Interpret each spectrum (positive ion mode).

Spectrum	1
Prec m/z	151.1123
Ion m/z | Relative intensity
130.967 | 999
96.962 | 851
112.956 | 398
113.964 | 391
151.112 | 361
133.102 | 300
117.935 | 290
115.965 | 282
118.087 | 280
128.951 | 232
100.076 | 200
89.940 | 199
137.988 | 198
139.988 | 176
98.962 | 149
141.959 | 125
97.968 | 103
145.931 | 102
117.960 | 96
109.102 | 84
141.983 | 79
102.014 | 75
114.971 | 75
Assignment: Ion formula probably C10H15O+. Some main peaks are unassigned, so the spectrum may be mixed.

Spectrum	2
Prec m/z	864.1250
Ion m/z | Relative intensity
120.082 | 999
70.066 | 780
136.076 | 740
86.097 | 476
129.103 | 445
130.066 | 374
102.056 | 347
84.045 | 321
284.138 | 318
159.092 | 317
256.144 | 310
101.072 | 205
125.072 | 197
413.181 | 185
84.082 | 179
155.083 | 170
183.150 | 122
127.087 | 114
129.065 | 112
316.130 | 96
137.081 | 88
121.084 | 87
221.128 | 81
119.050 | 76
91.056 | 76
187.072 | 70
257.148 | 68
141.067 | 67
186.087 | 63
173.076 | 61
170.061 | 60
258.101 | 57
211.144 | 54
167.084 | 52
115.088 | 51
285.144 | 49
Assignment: By mass alone: 130.066 C9H8N+, 120.082 C8H10N+, 115.088 C5H11N2O+, 102.056 C4H8NO2+, 101.072 C4H9N2O+, 91.056 C7H7+, 86.097 C5H12N+, 84.082 C5H10N+, 84.045 C4H6NO+, 70.066 C4H8N+. Possible markers: 130.066 (indole methylene), 120.082 (phenylalanine immonium), 86.097 (leucine or isoleucine immonium).

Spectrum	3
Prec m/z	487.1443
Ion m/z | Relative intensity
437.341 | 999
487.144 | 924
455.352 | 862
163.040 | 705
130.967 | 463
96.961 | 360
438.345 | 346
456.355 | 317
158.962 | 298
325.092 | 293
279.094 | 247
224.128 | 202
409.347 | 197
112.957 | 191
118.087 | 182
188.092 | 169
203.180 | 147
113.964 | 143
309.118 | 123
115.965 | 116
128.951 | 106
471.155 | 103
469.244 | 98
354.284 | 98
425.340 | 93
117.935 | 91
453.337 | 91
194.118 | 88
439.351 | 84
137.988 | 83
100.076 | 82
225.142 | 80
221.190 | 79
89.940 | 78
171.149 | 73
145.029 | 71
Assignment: The ion is C21H27O13+. A better scan would help confirm this. Some main peaks are unassigned, so the spectrum may be mixed.

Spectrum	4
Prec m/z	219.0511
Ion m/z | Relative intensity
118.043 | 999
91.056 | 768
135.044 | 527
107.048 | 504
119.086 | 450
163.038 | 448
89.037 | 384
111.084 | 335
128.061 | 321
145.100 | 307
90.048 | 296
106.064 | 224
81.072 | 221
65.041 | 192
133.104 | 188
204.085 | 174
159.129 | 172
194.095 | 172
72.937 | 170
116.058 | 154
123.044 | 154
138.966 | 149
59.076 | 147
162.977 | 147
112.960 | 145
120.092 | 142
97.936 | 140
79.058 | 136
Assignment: No annotation.

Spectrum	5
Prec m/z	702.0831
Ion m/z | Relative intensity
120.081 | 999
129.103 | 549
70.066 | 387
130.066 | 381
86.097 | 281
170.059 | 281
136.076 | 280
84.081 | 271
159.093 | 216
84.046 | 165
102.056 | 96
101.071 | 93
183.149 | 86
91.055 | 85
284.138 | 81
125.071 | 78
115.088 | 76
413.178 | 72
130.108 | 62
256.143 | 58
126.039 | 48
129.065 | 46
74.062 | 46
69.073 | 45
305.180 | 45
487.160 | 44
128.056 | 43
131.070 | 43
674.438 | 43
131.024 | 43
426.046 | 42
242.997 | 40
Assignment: By mass alone: 130.066 C9H8N+, 120.081 C8H10N+, 115.088 C5H11N2O+, 102.056 C4H8NO2+, 101.071 C4H9N2O+, 91.055 C7H7+, 86.097 C5H12N+, 84.081 C5H10N+, 84.046 C4H6NO+, 70.066 C4H8N+. Possible markers: 130.066 (indole methylene), 120.081 (phenylalanine immonium), 86.097 (leucine or isoleucine immonium).

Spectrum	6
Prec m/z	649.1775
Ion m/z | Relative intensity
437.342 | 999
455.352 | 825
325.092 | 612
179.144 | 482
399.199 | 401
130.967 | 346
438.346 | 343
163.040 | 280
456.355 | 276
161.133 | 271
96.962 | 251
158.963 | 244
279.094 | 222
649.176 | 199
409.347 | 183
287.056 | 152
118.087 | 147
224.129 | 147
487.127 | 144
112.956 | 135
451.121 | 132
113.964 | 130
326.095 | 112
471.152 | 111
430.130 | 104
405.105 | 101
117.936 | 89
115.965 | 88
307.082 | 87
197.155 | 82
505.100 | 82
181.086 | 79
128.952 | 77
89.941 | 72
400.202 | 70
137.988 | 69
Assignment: Ion formula probably C30H33O16+. A better scan would help confirm this. Some main peaks are unassigned, so the spectrum may be mixed.

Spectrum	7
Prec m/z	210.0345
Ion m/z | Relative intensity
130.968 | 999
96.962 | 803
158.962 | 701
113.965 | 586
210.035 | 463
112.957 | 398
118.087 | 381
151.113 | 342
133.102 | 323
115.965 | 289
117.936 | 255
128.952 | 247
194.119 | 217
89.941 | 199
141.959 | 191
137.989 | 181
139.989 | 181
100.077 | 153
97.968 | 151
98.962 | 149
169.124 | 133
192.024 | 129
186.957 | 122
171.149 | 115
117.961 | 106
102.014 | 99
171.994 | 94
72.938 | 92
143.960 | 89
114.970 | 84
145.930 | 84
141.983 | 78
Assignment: Neutral losses: H2O to 192.024.

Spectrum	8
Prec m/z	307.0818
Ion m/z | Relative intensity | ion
163.040 | 999 | C9H7O3+
307.082 | 404 | C15H15O7+ (precursor)
279.095 | 143 | 
164.043 | 113 | 
203.180 | 99 | 
189.165 | 97 | 
301.118 | 84 | 
188.092 | 72 | 
224.128 | 72 | 
149.133 | 69 | 
207.174 | 68 | 
130.967 | 65 | 
118.087 | 63 | 
145.029 | 48 | C9H5O2+
201.164 | 44 | 
96.962 | 42 | 
163.101 | 42 | 
Assignment: Ion C15H15O7+, likely [M+H]+ of C15H14O7; structure open.

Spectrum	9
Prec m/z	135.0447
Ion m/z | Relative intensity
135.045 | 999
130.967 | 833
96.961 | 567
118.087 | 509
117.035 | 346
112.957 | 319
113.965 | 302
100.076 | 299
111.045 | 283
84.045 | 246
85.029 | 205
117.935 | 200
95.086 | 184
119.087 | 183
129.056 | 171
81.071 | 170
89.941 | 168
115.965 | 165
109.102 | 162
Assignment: Ion formula probably C8H7O2+. A better scan would help confirm this. Some main peaks are unassigned, so the spectrum may be mixed.

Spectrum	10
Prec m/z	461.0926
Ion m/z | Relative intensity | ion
109.030 | 999 | C6H5O2+
97.029 | 791 | C5H5O2+
127.040 | 668 | C6H7O3+
81.034 | 538 | C5H5O+
150.068 | 390 | C9H10O2+•
85.030 | 353 | C4H5O2+
99.044 | 253 | C5H7O2+
87.009 | 251 | C3H3O3+
218.981 | 195 | 
220.974 | 163 | 
222.020 | 137 | 
207.068 | 130 | 
149.059 | 128 | C9H9O2+
110.032 | 121 | 
69.034 | 121 | C4H5O+
158.962 | 113 | 
182.961 | 107 | 
111.045 | 105 | C6H7O2+
165.090 | 105 | 
142.963 | 102 | 
201.988 | 101 | 
190.061 | 99 | 
131.052 | 99 | 
234.022 | 93 | 
213.037 | 83 | 
86.034 | 81 | 
174.065 | 81 | 
161.063 | 80 | 
189.063 | 80 | 
259.061 | 79 | C14H11O5+
216.982 | 79 | 
151.038 | 77 | 
461.093 | 75 | C18H21O14+ (precursor)
285.010 | 72 | C7H9O12+
219.002 | 72 | 
202.958 | 72 | 
Assignment: Ion formula probably C18H21O14+.

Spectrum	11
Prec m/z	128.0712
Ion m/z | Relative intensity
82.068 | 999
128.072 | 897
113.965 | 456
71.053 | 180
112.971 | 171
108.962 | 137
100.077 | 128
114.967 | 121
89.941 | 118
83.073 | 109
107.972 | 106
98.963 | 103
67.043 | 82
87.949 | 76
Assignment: Ion formula probably C6H10NO2+.

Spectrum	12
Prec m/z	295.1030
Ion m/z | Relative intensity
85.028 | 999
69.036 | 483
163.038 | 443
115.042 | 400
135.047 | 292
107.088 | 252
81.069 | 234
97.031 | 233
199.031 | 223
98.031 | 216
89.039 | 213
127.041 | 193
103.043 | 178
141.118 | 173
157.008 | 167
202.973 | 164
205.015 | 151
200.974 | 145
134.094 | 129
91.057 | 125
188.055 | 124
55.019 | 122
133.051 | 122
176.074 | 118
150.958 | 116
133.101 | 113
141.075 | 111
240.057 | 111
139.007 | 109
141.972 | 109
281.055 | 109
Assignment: Ion C11H19O9+, likely [M+H]+ of C11H18O9; structure open. Some main peaks are unassigned, so the spectrum may be mixed.

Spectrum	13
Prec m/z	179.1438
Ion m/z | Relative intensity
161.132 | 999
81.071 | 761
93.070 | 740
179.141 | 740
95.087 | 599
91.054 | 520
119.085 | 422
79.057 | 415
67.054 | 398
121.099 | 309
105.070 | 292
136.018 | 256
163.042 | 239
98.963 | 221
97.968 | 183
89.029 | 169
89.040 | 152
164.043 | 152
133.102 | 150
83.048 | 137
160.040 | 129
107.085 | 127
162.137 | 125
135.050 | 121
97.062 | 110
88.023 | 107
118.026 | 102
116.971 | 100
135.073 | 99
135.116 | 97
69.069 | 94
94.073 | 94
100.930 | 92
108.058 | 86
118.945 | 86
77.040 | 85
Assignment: Neutral losses: C2H6O to 133.102. Ranked ion formulas (unconfirmed): C12H19O+ (score 0.91, explains 54%). If C12H19O+: assigned ions: 161.132 C12H17+, 135.116 C10H15+, 133.102 C10H13+, 105.070 C8H9+, 95.087 C7H11+, 93.070 C7H9+, 91.054 C7H7+, 89.040 C7H5+, 81.071 C6H9+, 77.040 C6H5+, 69.069 C5H9+, 67.054 C5H7+.

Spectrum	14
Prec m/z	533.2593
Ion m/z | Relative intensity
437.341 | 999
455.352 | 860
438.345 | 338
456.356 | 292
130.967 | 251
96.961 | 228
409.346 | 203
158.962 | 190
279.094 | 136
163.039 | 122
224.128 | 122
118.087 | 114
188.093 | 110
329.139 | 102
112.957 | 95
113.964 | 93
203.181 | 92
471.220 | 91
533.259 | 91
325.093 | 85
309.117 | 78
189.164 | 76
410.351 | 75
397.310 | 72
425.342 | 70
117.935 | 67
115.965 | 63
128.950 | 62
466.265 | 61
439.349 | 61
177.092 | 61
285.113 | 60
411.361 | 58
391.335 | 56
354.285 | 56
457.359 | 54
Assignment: The ion is C25H41O12+. A better scan would help confirm this. Some main peaks are unassigned, so the spectrum may be mixed.

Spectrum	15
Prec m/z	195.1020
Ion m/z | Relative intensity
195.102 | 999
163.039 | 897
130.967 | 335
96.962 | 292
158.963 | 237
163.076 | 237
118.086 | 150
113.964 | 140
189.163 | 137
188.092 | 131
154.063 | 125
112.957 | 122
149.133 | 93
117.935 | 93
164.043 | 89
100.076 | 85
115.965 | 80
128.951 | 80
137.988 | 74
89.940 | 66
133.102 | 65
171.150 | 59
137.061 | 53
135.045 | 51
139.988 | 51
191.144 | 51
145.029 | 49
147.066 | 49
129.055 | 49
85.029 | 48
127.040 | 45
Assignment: Ion C11H15O3+, likely [M+H]+ of C11H14O3; structure open. Some main peaks are unassigned, so the spectrum may be mixed.

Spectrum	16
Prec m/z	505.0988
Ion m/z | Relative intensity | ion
287.056 | 999 | C15H11O6+
113.025 | 933 | C5H5O3+
85.029 | 902 | C4H5O2+
159.030 | 536 | C6H7O5+
141.019 | 312 | C6H5O4+
201.041 | 236 | C8H9O6+
97.030 | 230 | C5H5O2+
288.059 | 158 | 
123.009 | 96 | 
153.020 | 91 | C7H5O4+
127.041 | 83 | C6H7O3+
95.014 | 71 | C5H3O2+
165.019 | 63 | C8H5O4+
155.035 | 59 | C7H7O4+
131.035 | 53 | C5H7O4+
219.050 | 51 | C8H11O7+
114.028 | 51 | 
Assignment: [M+H]+ of C23H20O13; a weak lead is CC(=O)OC1C(Oc2c(-c3ccc(O)cc3)oc3cc(O)cc(O)c3c2=O)OC(C(=O)O)C(O)C1O or something close to it.
Chance of each structure for C23H20O13 [M+H]+: CC(=O)OC1C(Oc2c(-c3ccc(O)cc3)oc3cc(O)cc(O)c3c2=O)OC(C(=O)O)C(O)C1O, p=16%; CC(=O)OC1C(O)C(Oc2c(-c3ccc(O)cc3)oc3cc(O)cc(O)c3c2=O)OC(C(=O)O)C1O, p=5%; something else, p=79%
